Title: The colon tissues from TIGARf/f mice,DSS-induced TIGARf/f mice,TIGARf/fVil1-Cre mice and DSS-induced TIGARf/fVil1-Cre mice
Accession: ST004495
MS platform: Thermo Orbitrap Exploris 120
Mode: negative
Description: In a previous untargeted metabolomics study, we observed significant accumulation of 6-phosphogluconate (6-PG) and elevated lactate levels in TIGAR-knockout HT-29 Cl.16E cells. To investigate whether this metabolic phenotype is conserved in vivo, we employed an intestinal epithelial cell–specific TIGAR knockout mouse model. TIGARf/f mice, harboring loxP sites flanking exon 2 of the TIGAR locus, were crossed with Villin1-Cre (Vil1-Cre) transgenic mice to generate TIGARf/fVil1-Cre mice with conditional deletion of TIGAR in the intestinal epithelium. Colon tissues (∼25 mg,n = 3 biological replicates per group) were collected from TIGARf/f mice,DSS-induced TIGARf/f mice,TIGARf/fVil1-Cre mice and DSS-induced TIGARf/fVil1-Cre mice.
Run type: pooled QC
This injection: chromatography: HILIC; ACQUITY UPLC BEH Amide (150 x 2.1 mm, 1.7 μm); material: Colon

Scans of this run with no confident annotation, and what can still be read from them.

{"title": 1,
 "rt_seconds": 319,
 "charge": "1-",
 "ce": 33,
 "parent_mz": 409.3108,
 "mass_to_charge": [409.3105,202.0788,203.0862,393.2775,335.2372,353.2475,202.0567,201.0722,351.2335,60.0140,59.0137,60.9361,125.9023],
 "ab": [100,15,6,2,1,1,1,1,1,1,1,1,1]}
Likely formula C28H42O2 ([M-H]-, ion C28H41O2-).

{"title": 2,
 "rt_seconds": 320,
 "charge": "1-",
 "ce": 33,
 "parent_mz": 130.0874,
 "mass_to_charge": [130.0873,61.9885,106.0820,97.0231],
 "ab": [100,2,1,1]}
Best ion formula, uncertain: C6H12NO2-.

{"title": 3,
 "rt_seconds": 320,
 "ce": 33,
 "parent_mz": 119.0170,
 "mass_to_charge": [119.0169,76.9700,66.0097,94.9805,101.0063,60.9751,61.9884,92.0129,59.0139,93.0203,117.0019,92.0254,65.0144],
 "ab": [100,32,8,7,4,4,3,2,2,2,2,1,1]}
Reads as inorganic or metal-containing ion. This scan alone may not settle the call. Confidence 0.78. The spectrum may be mixed.

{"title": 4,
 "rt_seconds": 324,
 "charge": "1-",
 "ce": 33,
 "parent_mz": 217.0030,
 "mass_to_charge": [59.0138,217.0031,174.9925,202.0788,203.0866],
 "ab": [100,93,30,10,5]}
Losses from the precursor: C2H2O to 174.9925. Low-mass fragments fit 59.0138 C2H3O2-. Formula candidates: C4H11O6P2- (69% of fragment height).

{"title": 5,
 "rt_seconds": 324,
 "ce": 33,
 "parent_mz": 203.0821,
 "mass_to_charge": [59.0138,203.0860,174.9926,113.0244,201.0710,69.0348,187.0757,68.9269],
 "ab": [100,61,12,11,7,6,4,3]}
Low-mass fragments fit 69.0348 C4H5O-, 59.0138 C2H3O2-. Formula candidates: C11H11N2O2- (49% of fragment height). The spectrum may be mixed.

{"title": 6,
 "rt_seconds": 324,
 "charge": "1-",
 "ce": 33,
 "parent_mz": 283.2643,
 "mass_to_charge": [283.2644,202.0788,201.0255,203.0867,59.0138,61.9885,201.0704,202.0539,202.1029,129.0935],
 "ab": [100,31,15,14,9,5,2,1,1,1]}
Ion formula C18H35O2-; adduct and structure open.

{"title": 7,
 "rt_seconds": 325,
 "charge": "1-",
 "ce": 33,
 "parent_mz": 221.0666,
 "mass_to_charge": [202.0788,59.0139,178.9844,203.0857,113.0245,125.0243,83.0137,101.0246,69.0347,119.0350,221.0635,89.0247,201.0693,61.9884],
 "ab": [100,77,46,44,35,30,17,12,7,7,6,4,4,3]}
Best ion formula, uncertain: C8H13O7-.

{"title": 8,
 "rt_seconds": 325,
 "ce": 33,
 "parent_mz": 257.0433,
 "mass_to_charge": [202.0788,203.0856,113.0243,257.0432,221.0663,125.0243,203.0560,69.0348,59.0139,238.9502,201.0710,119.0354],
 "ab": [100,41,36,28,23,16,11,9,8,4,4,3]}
Losses from the precursor: HCl to 221.0663. Low-mass fragments fit 125.0243 C6H5O3-, 113.0243 C5H5O3-, 69.0348 C4H5O-, 59.0139 C2H3O2-.

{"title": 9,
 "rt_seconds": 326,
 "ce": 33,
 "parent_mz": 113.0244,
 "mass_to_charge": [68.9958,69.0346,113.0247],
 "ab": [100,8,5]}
Likely formula C5H6O3 ([M-H]-, ion C5H5O3-). Some main peaks are unassigned, so the spectrum may be mixed. The spectrum may be mixed.

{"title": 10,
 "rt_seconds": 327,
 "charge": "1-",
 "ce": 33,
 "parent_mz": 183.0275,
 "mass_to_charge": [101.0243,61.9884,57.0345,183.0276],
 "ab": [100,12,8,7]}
Low-mass fragments fit 101.0243 C4H5O3-, 57.0345 C3H5O-.

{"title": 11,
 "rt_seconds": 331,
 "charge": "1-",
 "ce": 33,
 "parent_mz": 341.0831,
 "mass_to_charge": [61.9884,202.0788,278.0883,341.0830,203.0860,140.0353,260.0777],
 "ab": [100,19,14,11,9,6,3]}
Low-mass fragments fit 140.0353 C6H6NO3-. Formula candidates: C10H17N2O11- (74% of fragment height).

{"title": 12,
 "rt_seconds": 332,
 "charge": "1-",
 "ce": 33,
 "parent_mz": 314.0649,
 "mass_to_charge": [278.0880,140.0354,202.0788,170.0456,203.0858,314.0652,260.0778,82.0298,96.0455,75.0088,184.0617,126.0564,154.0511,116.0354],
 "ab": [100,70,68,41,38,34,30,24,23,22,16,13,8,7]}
Likely formula C10H17NO8 ([M+Cl]-, ion C10H17ClNO8-). This ion alone may not settle the call. Confidence 0.89.
Peak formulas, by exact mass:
75.0088 C2H3O3-
82.0298 C4H4NO-
96.0455 C5H6NO-
116.0354 C4H6NO3- (C6H11ClO5 lost)
126.0564 C6H8NO2- (C4H9ClO6 lost)
140.0354 C6H6NO3- (C4H11ClO5 lost)
154.0511 C7H8NO3- (C3H9ClO5 lost)
170.0456 C7H8NO4- (C3H9ClO4 lost)
184.0617 C8H10NO4- (C2H7ClO4 lost)
260.0778 C10H14NO7- (H3ClO lost)
278.0880 C10H16NO8- (HCl lost)
314.0652 precursor

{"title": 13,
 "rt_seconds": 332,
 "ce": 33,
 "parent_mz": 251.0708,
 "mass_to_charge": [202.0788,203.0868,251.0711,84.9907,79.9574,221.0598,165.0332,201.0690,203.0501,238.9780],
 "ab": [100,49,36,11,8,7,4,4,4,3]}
Formula candidates: C16H11O3- (54% of fragment height).

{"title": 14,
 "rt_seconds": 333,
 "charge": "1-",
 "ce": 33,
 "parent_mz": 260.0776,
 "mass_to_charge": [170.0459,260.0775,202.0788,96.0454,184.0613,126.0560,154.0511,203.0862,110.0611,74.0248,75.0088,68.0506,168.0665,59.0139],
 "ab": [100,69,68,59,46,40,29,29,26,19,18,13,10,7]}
Best ion formula, uncertain: C10H14NO7-. Confidence 0.71.
Peak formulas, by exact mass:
59.0139 C2H3O2-
68.0506 C4H6N- (C6H8O7 lost)
74.0248 C2H4NO2- (C8H10O5 lost)
75.0088 C2H3O3- (C8H11NO4 lost)
96.0454 C5H6NO- (C5H8O6 lost)
110.0611 C6H8NO- (C4H6O6 lost)
126.0560 C6H8NO2- (C4H6O5 lost)
154.0511 C7H8NO3- (C3H6O4 lost)
168.0665 C8H10NO3- (C2H4O4 lost)
170.0459 C7H8NO4- (C3H6O3 lost)
184.0613 C8H10NO4- (C2H4O3 lost)
260.0775 precursor

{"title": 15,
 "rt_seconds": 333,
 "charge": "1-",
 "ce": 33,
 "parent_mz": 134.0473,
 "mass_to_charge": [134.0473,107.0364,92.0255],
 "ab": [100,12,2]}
[M-H]- of C5H5N5; best candidate, uncertain: Adenine, Nc1nc[nH]c2ncnc1-2. Confidence 0.59.
Possible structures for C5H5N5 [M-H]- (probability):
Adenine, Nc1nc[nH]c2ncnc1-2 59%
1,6-dihydroimidazo[4,5-e][1,2,4]triazepine, C1=NNC=Nc2nc[nH]c21 7%
2-Aminopurine, Nc1ncc2[nH]cnc2n1 4%
3H-imidazo[4,5-b]pyrazin-5-amine, Nc1cnc2nc[nH]c2n1 3%
none of these 27%
Peak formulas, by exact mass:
92.0255 C4H2N3- (CH2N2 lost)
107.0364 C4H3N4- (HCN lost)
134.0473 precursor

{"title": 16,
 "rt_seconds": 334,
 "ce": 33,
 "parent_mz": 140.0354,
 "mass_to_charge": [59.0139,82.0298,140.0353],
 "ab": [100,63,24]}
Likely formula C6H7NO3 ([M-H]-, ion C6H6NO3-). Confidence 0.88.
Peak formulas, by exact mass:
59.0139 C2H3O2- (C4H3NO lost)
82.0298 C4H4NO- (C2H2O2 lost)
140.0353 precursor

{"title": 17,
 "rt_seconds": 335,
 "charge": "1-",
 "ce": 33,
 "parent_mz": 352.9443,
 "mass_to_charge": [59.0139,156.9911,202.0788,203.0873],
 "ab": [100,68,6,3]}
Probably not a sample metabolite as such: salt cluster ion, C6H12O10PK2-. Confidence 0.93.

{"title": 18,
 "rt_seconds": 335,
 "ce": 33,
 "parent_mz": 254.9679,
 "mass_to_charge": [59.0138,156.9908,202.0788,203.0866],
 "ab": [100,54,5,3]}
Probably not a sample metabolite as such: salt cluster ion, C4H9O8PK-. Confidence 0.96.

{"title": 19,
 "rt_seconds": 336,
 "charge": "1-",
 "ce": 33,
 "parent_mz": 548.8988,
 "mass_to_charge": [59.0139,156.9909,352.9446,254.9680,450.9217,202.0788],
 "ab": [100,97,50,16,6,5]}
Probably not a sample metabolite as such: salt cluster ion, C6H8O14F6P2Na3-. Confidence 0.84.

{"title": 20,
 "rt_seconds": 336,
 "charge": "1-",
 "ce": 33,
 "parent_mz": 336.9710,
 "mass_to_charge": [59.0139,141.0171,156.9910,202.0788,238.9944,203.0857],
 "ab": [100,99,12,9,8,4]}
Probably not a sample metabolite as such: salt cluster ion, C8H12O8NaK2-. Confidence 0.82.

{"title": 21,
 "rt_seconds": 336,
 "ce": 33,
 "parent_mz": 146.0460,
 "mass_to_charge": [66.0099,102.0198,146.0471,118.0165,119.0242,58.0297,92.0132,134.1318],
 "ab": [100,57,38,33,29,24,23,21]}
Ion formula C5H8NO4-; adduct and structure open.

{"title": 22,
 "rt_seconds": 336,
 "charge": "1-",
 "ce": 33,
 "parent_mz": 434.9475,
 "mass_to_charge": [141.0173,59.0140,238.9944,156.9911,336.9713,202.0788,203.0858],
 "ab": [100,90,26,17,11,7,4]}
Probably not a sample metabolite as such: salt cluster ion, C8H15O12PNaK2-. Confidence 0.86.

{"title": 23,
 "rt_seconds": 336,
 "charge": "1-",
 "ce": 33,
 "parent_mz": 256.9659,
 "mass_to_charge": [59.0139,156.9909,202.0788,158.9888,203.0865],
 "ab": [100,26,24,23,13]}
Losses from the precursor: H3PO4 to 158.9888.

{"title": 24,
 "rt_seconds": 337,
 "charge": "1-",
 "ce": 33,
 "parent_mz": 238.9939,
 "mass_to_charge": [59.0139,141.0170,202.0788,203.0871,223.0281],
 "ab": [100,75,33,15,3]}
Probably not a sample metabolite as such: salt cluster ion, C4H9O8PNa-. Confidence 0.92.

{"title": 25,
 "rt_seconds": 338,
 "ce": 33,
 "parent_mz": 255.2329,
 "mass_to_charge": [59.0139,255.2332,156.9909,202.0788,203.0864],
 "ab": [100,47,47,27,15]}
Likely formula C16H32O2 ([M-H]-, ion C16H31O2-). Confidence 0.71. The spectrum may be mixed.
Possible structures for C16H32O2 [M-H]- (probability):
Tetradecyl acetate, CCCCCCCCCCCCCCOC(C)=O 18%
none of these 82%
Peak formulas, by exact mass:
59.0139 C2H3O2- (C14H28 lost)
255.2332 precursor

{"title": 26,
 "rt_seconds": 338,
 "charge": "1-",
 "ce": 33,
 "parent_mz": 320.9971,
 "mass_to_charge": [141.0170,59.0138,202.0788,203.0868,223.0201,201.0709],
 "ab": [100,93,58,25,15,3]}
Losses from the precursor: H3PO4 to 223.0201. Low-mass fragments fit 59.0138 C2H3O2-.

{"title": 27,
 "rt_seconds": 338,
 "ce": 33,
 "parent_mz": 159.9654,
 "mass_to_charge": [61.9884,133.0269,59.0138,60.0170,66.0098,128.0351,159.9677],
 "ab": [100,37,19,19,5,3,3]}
Probably not a sample metabolite as such: salt cluster ion, C2H3NO5K-. Confidence 0.97.

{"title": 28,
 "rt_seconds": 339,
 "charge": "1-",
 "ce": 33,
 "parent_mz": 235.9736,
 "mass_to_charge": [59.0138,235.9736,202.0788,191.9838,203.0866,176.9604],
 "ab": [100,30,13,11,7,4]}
Losses from the precursor: CO2 to 191.9838.

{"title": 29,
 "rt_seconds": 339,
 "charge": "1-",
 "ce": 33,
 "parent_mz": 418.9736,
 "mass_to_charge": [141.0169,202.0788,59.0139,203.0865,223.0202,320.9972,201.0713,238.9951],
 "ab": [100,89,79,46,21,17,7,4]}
Losses from the precursor: H3PO4 to 320.9972. Low-mass fragments fit 59.0139 C2H3O2-.
